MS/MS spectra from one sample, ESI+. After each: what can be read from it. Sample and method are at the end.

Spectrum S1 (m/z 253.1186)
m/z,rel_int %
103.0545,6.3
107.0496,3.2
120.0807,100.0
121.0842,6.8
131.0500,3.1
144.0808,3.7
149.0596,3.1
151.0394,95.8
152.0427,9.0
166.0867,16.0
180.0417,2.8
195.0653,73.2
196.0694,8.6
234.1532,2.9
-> Likely Ser-phe, NC(CO)C(=O)NC(Cc1ccccc1)C(=O)O or a close isomer (C12H16N2O4, [M+H]+). It comes off at 0.6 min.
Ranked candidates for C12H16N2O4 [M+H]+: 47% Ser-phe, NC(CO)C(=O)NC(Cc1ccccc1)C(=O)O | 53% something else
Assigned peaks: 195.0653 C10H11O4+ loss of C2H6N2 | 166.0867 C9H12NO2+ loss of C3H5NO2 | 151.0394 C8H7O3+ | 120.0807 C8H10N+ | 103.0545 C8H7+

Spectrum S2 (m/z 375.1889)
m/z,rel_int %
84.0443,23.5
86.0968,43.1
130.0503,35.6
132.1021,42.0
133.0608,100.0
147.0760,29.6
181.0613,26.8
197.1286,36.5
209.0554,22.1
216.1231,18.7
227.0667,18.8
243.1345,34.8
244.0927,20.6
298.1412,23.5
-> [M+H]+ of C15H26N4O7; a weak lead is Asp-Gln-Leu, CC(C)CC(NC(=O)C(CCC(N)=O)NC(=O)C(N)CC(=O)O)C(=O)O or something close to it. It comes off at 0.6 min.
Ranked candidates for C15H26N4O7 [M+H]+: 30% Asp-Gln-Leu, CC(C)CC(NC(=O)C(CCC(N)=O)NC(=O)C(N)CC(=O)O)C(=O)O | 12% Asp-Gln-Ile, CCC(C)C(NC(=O)C(CCC(N)=O)NC(=O)C(N)CC(=O)O)C(=O)O | 58% something else
Assigned peaks: 298.1412 C13H20N3O5+ loss of C2H7NO2 | 244.0927 C9H14N3O5+ | 243.1345 C11H19N2O4+ | 227.0667 C9H11N2O5+ | 216.1231 C10H18NO4+ | 197.1286 C10H17N2O2+ | 181.0613 C8H9N2O3+ | 147.0760 C5H11N2O3+ | 133.0608 C4H9N2O3+ | 132.1021 C6H14NO2+ | 130.0503 C5H8NO3+ | 86.0968 C5H12N+ | 84.0443 C4H6NO+

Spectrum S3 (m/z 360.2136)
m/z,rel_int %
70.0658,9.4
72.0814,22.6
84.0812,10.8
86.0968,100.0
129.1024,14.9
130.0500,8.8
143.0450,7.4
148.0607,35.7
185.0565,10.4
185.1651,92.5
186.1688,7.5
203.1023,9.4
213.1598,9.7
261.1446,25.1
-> [M+H]+ of C16H29N3O6; a weak lead is Ile-Val-Glu, CCC(C)C(N)C(=O)NC(C(=O)NC(CCC(=O)O)C(=O)O)C(C)C or something close to it. It comes off at 0.6 min.
Ranked candidates for C16H29N3O6 [M+H]+: 18% Leu-Val-Glu, CC(C)CC(N)C(=O)NC(C(=O)NC(CCC(=O)O)C(=O)O)C(C)C | 9% Ile-Val-Glu, CCC(C)C(N)C(=O)NC(C(=O)NC(CCC(=O)O)C(=O)O)C(C)C | 4% Val-Leu-Glu, CC(C)CC(NC(=O)C(N)C(C)C)C(=O)NC(CCC(=O)O)C(=O)O | 69% something else
Assigned peaks: 261.1446 C11H21N2O5+ loss of C5H9NO | 213.1598 C11H21N2O2+ | 203.1023 C8H15N2O4+ | 185.1651 C10H21N2O+ | 185.0565 C7H9N2O4+ | 148.0607 C5H10NO4+ | 143.0450 C5H7N2O3+ | 130.0500 C5H8NO3+ | 129.1024 C6H13N2O+ | 86.0968 C5H12N+ | 84.0812 C5H10N+ | 72.0814 C4H10N+ | 70.0658 C4H8N+

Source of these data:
Source given for the study: food metagenome
MS platform: maXis
Preparation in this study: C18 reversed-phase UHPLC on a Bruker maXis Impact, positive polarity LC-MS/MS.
Study design: A test dataset of diverse food samples (plant, meat, dairy, fish, processed foods) analysed by untargeted LC-MS/MS for a food ontology and metabolomics workshop. Each run is a different food item; no experimental intervention is designed.
Method: maXis Impact C18 RP-UHPLC positive mode
Material: dijon mustard
Setting: food
Dataset: GFOP CMI workshop test data
